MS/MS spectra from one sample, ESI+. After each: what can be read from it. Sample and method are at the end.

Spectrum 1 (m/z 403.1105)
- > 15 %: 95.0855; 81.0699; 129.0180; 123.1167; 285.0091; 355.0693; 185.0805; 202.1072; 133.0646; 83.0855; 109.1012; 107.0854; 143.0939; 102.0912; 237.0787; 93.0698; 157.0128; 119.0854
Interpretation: By mass alone: 123.1167 C9H15+, 119.0854 C9H11+, 109.1012 C8H13+, 107.0854 C8H11+, 102.0912 C5H12NO+, 95.0855 C7H11+, 93.0698 C7H9+, 83.0855 C6H11+, 81.0699 C6H9+. RT 30 s.

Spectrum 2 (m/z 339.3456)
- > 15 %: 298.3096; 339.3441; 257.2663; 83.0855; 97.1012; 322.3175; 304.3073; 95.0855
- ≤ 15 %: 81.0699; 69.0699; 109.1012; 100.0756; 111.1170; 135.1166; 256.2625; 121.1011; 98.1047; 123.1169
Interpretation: Tentatively the lipid FA 22:1 amide (C22H43NO, [M+H]+). The selected precursor is its M+1 isotope peak. RT 34 s.

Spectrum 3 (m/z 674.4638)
- > 15 %: 267.1220 [C14H19O5+]; 323.1844 [C18H27O5+]; 527.2992; 163.1115 [C11H15O+]; 415.1742; 489.2473 [C27H37O8+]; 471.2368; 433.1847 [C23H29O8+]; 545.3098 [C31H45O8+]; 107.0491 [C7H7O+ hydroxybenzyl]; 219.1739 [C15H23O+ from *Cc1cc(C(C)(C)C)c(O)c(C(C)(C)C)c1]
- ≤ 15 %: 149.0595 [C9H9O2+]; 83.0491 [C5H7O+]; 161.0806 [C7H13O4+]; 101.0597 [C5H9O2+]; 583.3621; 159.0802 [C11H11O+]; 379.2470
Interpretation: [M+NH4]+ of C39H60O8, probably CC(C)(C)c1cc(CCC(=O)OCC(CO)(CO)COC(=O)CCc2cc(C(C)(C)C)c(O)c(C(C)(C)C)c2)cc(C(C)(C)C)c1O. RT 32 s.
Possible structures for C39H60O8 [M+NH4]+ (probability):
- CC(C)(C)c1cc(CCC(=O)OCC(CO)(CO)COC(=O)CCc2cc(C(C)(C)C)c(O)c(C(C)(C)C)c2)cc(C(C)(C)C)c1O (77%)
- other (23%)

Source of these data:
Instrument: Thermo Fusion
Run details: material: metabolite standards; run type: standard; method: positive ion mode
Title: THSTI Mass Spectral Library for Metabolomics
